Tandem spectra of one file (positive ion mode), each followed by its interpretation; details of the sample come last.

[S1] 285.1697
S over 30%: [111.0806 [C7H11O+ (loss of C8H14O4)], 149.0599 [C9H9O2+ (loss of C6H16O3)], 150.0633, 151.0756 [C9H11O2+ (loss of C6H14O3)], 167.1068 [C10H15O2+ (loss of C5H10O3)], 169.0861 [C9H13O3+ (loss of C6H12O2)], 179.1432 [C12H19O+ (loss of C3H6O4)], 183.1167 [C14H15+ (loss of CH10O5)], 197.1535 [C12H21O2+ (loss of C3H4O3)], 207.1382 [C13H19O2+ (loss of C2H6O3)], 211.1328 [C12H19O3+ (loss of C3H6O2)], 225.1476, 253.1432 [C14H21O4+ (loss of CH4O)], 267.1587 [C15H23O4+ (loss of H2O)]]
M 5 to 30%: [95.0856 [C7H11+ (loss of C8H14O5)], 97.0649 [C6H9O+ (loss of C9H16O4)], 139.0754 [C8H11O2+ (loss of C7H14O3)], 141.0911 [C8H13O2+ (loss of C7H12O3)]]
Best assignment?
C15H25O5+; most likely C15H24O5 as [M+H]+. No structure assigned. Retention 9.9 min.

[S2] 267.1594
S over 30%: [105.0336 [C7H5O+ (loss of C8H18O3)], 149.0599 [C9H9O2+ (loss of C6H14O2)], 179.1432 [C12H19O+ (loss of C3H4O3)]]
M 5 to 30%: [81.0702 [C6H9+ (loss of C9H14O4)], 93.0701 [C7H9+ (loss of C8H14O4)], 95.0856 [C7H11+ (loss of C8H12O4)], 107.0856 [C8H11+ (loss of C7H12O4)], 109.1012 [C8H13+ (loss of C7H10O4)], 119.0855 [C9H11+ (loss of C6H12O4)], 121.0648 [C8H9O+ (loss of C7H14O3)], 121.1013 [C9H13+ (loss of C6H10O4)], 133.1011 [C10H13+ (loss of C5H10O4)], 135.1169 [C10H15+ (loss of C5H8O4)], 189.1641 [C14H21+ (loss of CH2O4)], 193.1223 [C12H17O2+ (loss of C3H6O2)], 207.1380 [C13H19O2+ (loss of C2H4O2)], 235.1330 [C14H19O3+ (loss of CH4O)], 267.1559]
Which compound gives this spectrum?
[M+H]+ of C15H22O4; a weak lead is 2-(2-butoxyethoxy)ethyl benzoate, CCCCOCCOCCOC(=O)c1ccccc1 or something close to it. Retention 9.9 min.
Structure candidates for C15H22O4 [M+H]+, most likely first: 2-(2-butoxyethoxy)ethyl benzoate, CCCCOCCOCCOC(=O)c1ccccc1 (0.26); not listed (0.74)

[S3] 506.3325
S over 30%: [97.1013 [C7H13+], 104.1071, 125.0962 [C8H13O+], 159.1018 [C8H15O3+], 171.1020 [C9H15O3+], 189.1123 [C9H17O4+], 369.2279, 471.2960 [C25H43O8+ (loss of H2O + NH3)]]
M 5 to 30%: [81.0701 [C6H9+], 85.0650 [C5H9O+], 95.0856 [C7H11+], 107.0856 [C8H11+], 109.1011 [C8H13+], 135.0804 [C9H11O+], 139.0155, 153.0913 [C9H13O2+], 227.1275 [C12H19O4+], 387.2403 [C23H33NO4+•]]
Identity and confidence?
Best ion formula, uncertain: C25H48NO9+. This scan alone may not settle the call. Retention 10.0 min.

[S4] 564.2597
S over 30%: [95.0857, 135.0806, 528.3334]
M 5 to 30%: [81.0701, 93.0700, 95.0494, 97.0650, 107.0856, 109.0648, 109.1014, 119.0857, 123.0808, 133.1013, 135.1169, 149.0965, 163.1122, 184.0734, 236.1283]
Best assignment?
Fragments with one fitting formula: 163.1122 C11H15O+, 149.0965 C10H13O+, 135.1169 C10H15+, 135.0806 C9H11O+, 133.1013 C10H13+, 123.0808 C8H11O+, 119.0857 C9H11+, 109.1014 C8H13+, 109.0648 C7H9O+, 107.0856 C8H11+, 97.0650 C6H9O+, 95.0857 C7H11+, 95.0494 C6H7O+, 93.0700 C7H9+, 81.0701 C6H9+. Retention 10.0 min.

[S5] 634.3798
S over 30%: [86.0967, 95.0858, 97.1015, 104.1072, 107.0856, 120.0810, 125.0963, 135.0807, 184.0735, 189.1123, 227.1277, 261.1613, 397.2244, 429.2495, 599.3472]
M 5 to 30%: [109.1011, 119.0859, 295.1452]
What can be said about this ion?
Fragments with one fitting formula: 135.0807 C9H11O+, 125.0963 C8H13O+, 120.0810 C8H10N+, 119.0859 C9H11+, 109.1011 C8H13+, 107.0856 C8H11+, 104.1072 C5H14NO+, 97.1015 C7H13+, 95.0858 C7H11+, 86.0967 C5H12N+. Often a marker: 120.0810 (phenylalanine immonium), 104.1072 (choline); isomers are possible. Retention 10.0 min.

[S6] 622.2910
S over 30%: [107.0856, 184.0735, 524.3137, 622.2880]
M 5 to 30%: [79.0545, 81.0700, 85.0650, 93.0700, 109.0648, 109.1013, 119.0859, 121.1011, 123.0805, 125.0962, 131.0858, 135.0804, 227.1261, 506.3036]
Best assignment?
Precursor loses H3PO4 to 524.3137. Fragments with one fitting formula: 135.0804 C9H11O+, 131.0858 C10H11+, 125.0962 C8H13O+, 123.0805 C8H11O+, 121.1011 C9H13+, 119.0859 C9H11+, 109.1013 C8H13+, 109.0648 C7H9O+, 107.0856 C8H11+, 93.0700 C7H9+, 85.0650 C5H9O+, 81.0700 C6H9+, 79.0545 C6H7+. Candidate ion formulas, none certain: C33H46NNaO7P+ 0.22. Retention 10.1 min.

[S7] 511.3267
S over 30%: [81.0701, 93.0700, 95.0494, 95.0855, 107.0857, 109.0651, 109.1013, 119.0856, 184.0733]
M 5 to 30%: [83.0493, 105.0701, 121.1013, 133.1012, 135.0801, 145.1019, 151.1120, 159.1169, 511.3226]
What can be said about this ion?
Candidate ion formulas, none certain: C28H47O8+ 0.77. Assuming C28H47O8+: assigned ions: 159.1169 C12H15+, 151.1120 C10H15O+, 145.1019 C11H13+, 135.0801 C9H11O+, 133.1012 C10H13+, 121.1013 C9H13+, 119.0856 C9H11+, 109.1013 C8H13+, 109.0651 C7H9O+, 107.0857 C8H11+, 105.0701 C8H9+, 95.0855 C7H11+, 95.0494 C6H7O+, 93.0700 C7H9+, 83.0493 C5H7O+, 81.0701 C6H9+. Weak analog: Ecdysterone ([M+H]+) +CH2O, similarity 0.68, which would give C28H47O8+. Retention 10.1 min.

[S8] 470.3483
S over 30%: [81.0702 [C6H9+], 83.0494 [C5H7O+], 93.0699 [C7H9+], 95.0492 [C6H7O+], 95.0856 [C7H11+], 107.0856 [C8H11+], 109.1013 [C8H13+], 113.0598 [C6H9O2+], 121.1011 [C9H13+], 133.1013 [C10H13+], 151.1119 [C10H15O+], 155.0705 [C8H11O3+], 159.1167 [C12H15+], 321.2068, 389.2694 [C24H37O4+ (loss of C2H11NO2)], 407.2807 [C24H39O5+ (loss of C2H9NO)]]
M 5 to 30%: [109.0648 [C7H9O+], 145.1012 [C11H13+]]
Which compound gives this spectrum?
Best ion formula, uncertain: C26H48NO6+. Retention 10.1 min.

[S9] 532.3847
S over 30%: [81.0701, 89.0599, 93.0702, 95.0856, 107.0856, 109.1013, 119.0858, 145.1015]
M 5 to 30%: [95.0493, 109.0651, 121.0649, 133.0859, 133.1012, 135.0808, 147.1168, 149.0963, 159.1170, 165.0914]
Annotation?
Candidate ion formulas, none certain: C28H54NO8+ 0.86. Assuming C28H54NO8+: main product ions: 165.0914 C10H13O2+, 159.1170 C12H15+, 149.0963 C10H13O+, 147.1168 C11H15+, 145.1015 C11H13+, 135.0808 C9H11O+, 133.1012 C10H13+, 121.0649 C8H9O+, 119.0858 C9H11+, 109.1013 C8H13+, 109.0651 C7H9O+, 107.0856 C8H11+, 95.0856 C7H11+, 95.0493 C6H7O+, 93.0702 C7H9+, 81.0701 C6H9+. Retention 10.3 min.

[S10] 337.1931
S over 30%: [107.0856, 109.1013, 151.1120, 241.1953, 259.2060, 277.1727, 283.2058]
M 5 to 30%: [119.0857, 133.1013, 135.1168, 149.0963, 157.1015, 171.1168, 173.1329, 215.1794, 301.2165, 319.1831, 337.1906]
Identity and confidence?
Precursor loses H2O to 319.1831, HCl to 301.2165, C2H4O2 to 277.1727. Fragments with one fitting formula: 173.1329 C13H17+, 171.1168 C13H15+, 157.1015 C12H13+, 151.1120 C10H15O+, 149.0963 C10H13O+, 135.1168 C10H15+, 133.1013 C10H13+, 119.0857 C9H11+, 109.1013 C8H13+, 107.0856 C8H11+. Candidate ion formulas, none certain: C20H30ClO2+ 0.45. Retention 10.3 min.

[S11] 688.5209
S over 30%: [89.0599 [C4H9O2+], 133.0861 [C6H13O3+]]
M 5 to 30%: [87.0443 [C4H7O2+], 177.1125 [C8H17O4+], 503.3059 [C22H47O12+ (loss of C12H27N)]]
W up to 5%: [81.0701, 85.1013, 93.0699 [C7H9+], 95.0857, 107.0856 [C8H11+], 117.0912, 123.0806, 125.0959, 131.0700, 135.0803, 161.0964, 184.0736, 221.1380]
Best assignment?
C34H74NO12+; most likely C34H70O12 as [M+NH4]+. No structure assigned. Retention 10.4 min.
Structure candidates for C34H70O12 [M+NH4]+, most likely first: CCCCCCCCCCCCOCCOCCOCCOCCOCCOCCOCCOCCOCCOCCOCCO (0.36); CCCCCCCCCCC(C)OCCOCCOCCOCCOCCOCCOCCOCCOCCOCCOCCO (in silico) (0.04); not listed (0.60)

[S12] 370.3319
S over 30%: [89.0598, 121.0649 [C8H9O+], 165.0913 [C10H13O2+], 227.1281]
M 5 to 30%: [85.1014 [C6H13+], 93.0700 [C7H9+], 95.0493 [C6H7O+], 95.0856 [C7H11+], 133.0861, 139.0755 [C8H11O2+], 209.1173, 335.2946 [C22H39O2+ (loss of H2O + NH3)]]
W up to 5%: [81.0701 [C6H9+], 91.0543, 109.1013, 147.0805 [C10H11O+], 183.1017, 325.3302]
What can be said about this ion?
Best ion formula, uncertain: C22H44NO3+. Retention 10.5 min.

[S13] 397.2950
S over 30%: [89.0599, 109.1013 [C8H13+], 121.0649 [C8H9O+], 165.0912 [C10H13O2+], 271.1541 [C14H23O5+ (loss of C9H18)]]
M 5 to 30%: [81.0701 [C6H9+], 85.0650 [C5H9O+], 85.1014 [C6H13+], 93.0700 [C7H9+], 95.0856 [C7H11+], 107.0857 [C8H11+], 113.0600 [C6H9O2+], 121.1012 [C9H13+], 133.0861, 145.1006 [C11H13+], 149.0963 [C10H13O+], 193.1591 [C13H21O+], 209.1165]
Best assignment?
C23H41O5+; most likely C23H40O5 as [M+H]+. No structure assigned. Retention 10.6 min.
Structure candidates for C23H40O5 [M+H]+, most likely first: nonoxynol 4, CCCCCCCCCc1ccc(OCCOCCOCCOCCO)cc1 (0.22); not listed (0.78)

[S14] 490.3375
S over 30%: [81.0702 [C6H9+], 85.0650 [C5H9O+], 95.0855 [C7H11+], 97.1015 [C7H13+], 107.0856 [C8H11+], 109.1013 [C8H13+], 115.0757 [C6H11O2+], 121.1014 [C9H13+], 125.0962 [C8H13O+], 127.1122 [C8H15O+], 133.1016 [C10H13+], 189.1122 [C9H17O4+], 227.1279 [C12H19O4+], 285.2069 [C16H29O4+], 329.1960 [C17H29O6+ (loss of C8H19NO2)], 371.2431 [C20H35O6+ (loss of C5H13NO2)], 455.2958]
M 5 to 30%: [119.0858 [C9H11+]]
What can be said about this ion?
Best ion formula, uncertain: C25H48NO8+. This ion alone may not settle the call. Retention 10.7 min.

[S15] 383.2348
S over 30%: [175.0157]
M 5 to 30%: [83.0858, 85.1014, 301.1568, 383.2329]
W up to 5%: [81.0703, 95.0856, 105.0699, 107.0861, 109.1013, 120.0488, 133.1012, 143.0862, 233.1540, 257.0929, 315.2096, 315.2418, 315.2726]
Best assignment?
Candidate ion formulas, none certain: C21H36O4P+ 0.70; C22H36ClO3+ 0.08. Top candidate: [M+H]+ of C21H35O4P. Assuming C21H36O4P+: peaks explained: 301.1568 C15H26O4P+, 175.0157 C6H8O4P+, 85.1014 C6H13+, 83.0858 C6H11+. Retention 10.9 min.

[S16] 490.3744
S over 30%: [125.0963 [C8H13O+], 227.1281 [C12H19O4+], 245.1387 [C12H21O5+], 285.2428 [C17H33O3+], 455.3374 [C26H47O6+ (loss of H2O + NH3)]]
M 5 to 30%: [81.0701 [C6H9+], 83.0857 [C6H11+], 85.1015 [C6H13+], 95.0857 [C7H11+], 97.1013 [C7H13+], 107.0856 [C8H11+], 109.1014 [C8H13+], 135.0805 [C9H11O+], 171.1018 [C9H15O3+], 189.1123 [C9H17O4+]]
W up to 5%: [93.0701 [C7H9+], 153.0911 [C9H13O2+], 371.2433]
Best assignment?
Best ion formula, uncertain: C26H52NO7+. Retention 10.9 min.

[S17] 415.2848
S over 30%: [231.1383 [C15H19O2+ (loss of C11H20O2)], 415.2852 [C26H39O4+ (precursor)]]
M 5 to 30%: [81.0701 [C6H9+], 107.0854 [C8H11+], 109.0651 [C7H9O+], 109.1012 [C8H13+], 119.0859 [C9H11+], 121.1014 [C9H13+], 123.0806 [C8H11O+], 141.0912 [C8H13O2+], 149.0965 [C10H13O+], 219.1742 [C15H23O+ (loss of C11H16O3)], 229.1222 [C15H17O2+ (loss of C11H22O2)], 285.1848 [C19H25O2+ (loss of C7H14O2)], 315.1831, 315.2228, 341.2462, 397.3144]
Which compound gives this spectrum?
C26H39O4+; most likely C26H38O4 as [M+H]+. No structure assigned. Retention 11.0 min.

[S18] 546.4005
S over 30%: [143.0704 [C7H11O3+], 199.0968 [C10H15O4+], 301.1652 [C15H25O6+], 369.3008 [C22H41O4+ (loss of C7H15NO4)], 427.3063 [C24H43O6+ (loss of C5H13NO2)]]
M 5 to 30%: [81.0702 [C6H9+], 85.0651 [C5H9O+], 95.0855 [C7H11+], 125.0603 [C7H9O2+], 161.0811 [C7H13O4+], 211.2062 [C14H27O+], 315.0996, 315.1496, 315.1879, 315.2203, 359.8455, 383.3175, 511.3613]
Which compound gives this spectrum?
Best ion formula, uncertain: C29H56NO8+. Retention 11.4 min.

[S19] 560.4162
S over 30%: [83.0857 [C6H11+], 175.0967 [C8H15O4+], 213.1123 [C11H17O4+], 315.1796, 369.3002 [C22H41O4+ (loss of C8H17NO4)], 441.3217 [C25H45O6+ (loss of C5H13NO2)], 525.3776]
M 5 to 30%: [81.0701 [C6H9+], 85.0651 [C5H9O+], 85.1013 [C6H13+], 95.0856 [C7H11+], 97.1012 [C7H13+], 109.1014 [C8H13+], 111.0806 [C7H11O+], 111.1169 [C8H15+], 157.0858 [C8H13O3+], 211.2061 [C14H27O+], 227.1283 [C12H19O4+]]
What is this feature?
Best ion formula, uncertain: C30H58NO8+. Retention 11.5 min.

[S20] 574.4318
S over 30%: [125.0962 [C8H13O+], 227.1280 [C12H19O4+], 329.1961 [C17H29O6+], 369.3006 [C22H41O4+], 455.3370 [C26H47O6+ (loss of C5H13NO2)]]
M 5 to 30%: [81.0702 [C6H9+], 83.0857 [C6H11+], 85.0650 [C5H9O+], 85.1014 [C6H13+], 95.0857 [C7H11+], 97.1013 [C7H13+], 107.0856 [C8H11+], 109.1012 [C8H13+], 171.1017 [C9H15O3+], 189.1123 [C9H17O4+], 211.2066 [C14H27O+], 539.3960 [C31H55O7+ (loss of H2O + NH3)]]
W up to 5%: [135.0803 [C9H11O+]]
What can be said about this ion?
Best ion formula, uncertain: C31H60NO8+. Retention 11.6 min.

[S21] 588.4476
S over 30%: [97.1013 [C7H13+], 125.0961 [C8H13O+], 227.1282 [C12H19O4+], 241.1436 [C13H21O4+], 329.1965 [C17H29O6+], 383.3159 [C23H43O4+], 469.3532 [C27H49O6+ (loss of C5H13NO2)], 553.4101 [C32H57O7+ (loss of H2O + NH3)]]
M 5 to 30%: [81.0701 [C6H9+], 83.0858 [C6H11+], 85.0652 [C5H9O+], 95.0857 [C7H11+], 109.1013 [C8H13+], 139.1119 [C9H15O+], 171.1022 [C9H15O3+], 189.1122 [C9H17O4+], 343.2121 [C18H31O6+], 369.3008 [C22H41O4+]]
What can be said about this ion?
Best ion formula, uncertain: C32H62NO8+. Retention 11.8 min.

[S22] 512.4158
S over 30%: [89.0599 [C4H9O2+], 133.0860 [C6H13O3+]]
M 5 to 30%: [85.1014 [C6H13+], 87.0444 [C4H7O2+], 97.1013 [C7H13+], 177.1122 [C8H17O4+], 257.2478 [C16H33O2+], 285.2424, 313.2739, 327.2017 [C14H31O8+ (loss of C12H27N)], 495.3887 [C26H55O8+ (loss of NH3)]]
W up to 5%: [91.8574, 100.0644, 168.1649, 177.0737, 279.7198, 364.9889]
Which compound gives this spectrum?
[M+NH4]+ of C26H54O8; a weak lead is Dodecylheptaglycol, CCCCCCCCCCCCOCCOCCOCCOCCOCCOCCOCCO or something close to it. Retention 12.1 min.
Structure candidates for C26H54O8 [M+NH4]+, most likely first: Dodecylheptaglycol, CCCCCCCCCCCCOCCOCCOCCOCCOCCOCCOCCO (0.68); not listed (0.32)

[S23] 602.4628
S over 30%: [227.1281 [C12H19O4+], 329.1964 [C17H29O6+], 397.3318 [C24H45O4+], 483.3686 [C28H51O6+ (loss of C5H13NO2)]]
M 5 to 30%: [81.0703 [C6H9+], 83.0858 [C6H11+], 85.0649 [C5H9O+], 95.0856 [C7H11+], 97.1014 [C7H13+], 107.0856 [C8H11+], 109.1012 [C8H13+], 125.0963 [C8H13O+], 171.1017 [C9H15O3+], 189.1123 [C9H17O4+], 567.4256 [C33H59O7+ (loss of H2O + NH3)]]
W up to 5%: [85.1013, 239.2365 [C16H31O+], 483.4359]
What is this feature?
Best ion formula, uncertain: C33H64NO8+. Retention 12.1 min.

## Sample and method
Source given for the study: Ocean Environmental Samples
MS platform: Q Exactive
This injection: method: Q Exactive
Title: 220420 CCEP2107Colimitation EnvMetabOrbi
Tags: Ocean
Accession: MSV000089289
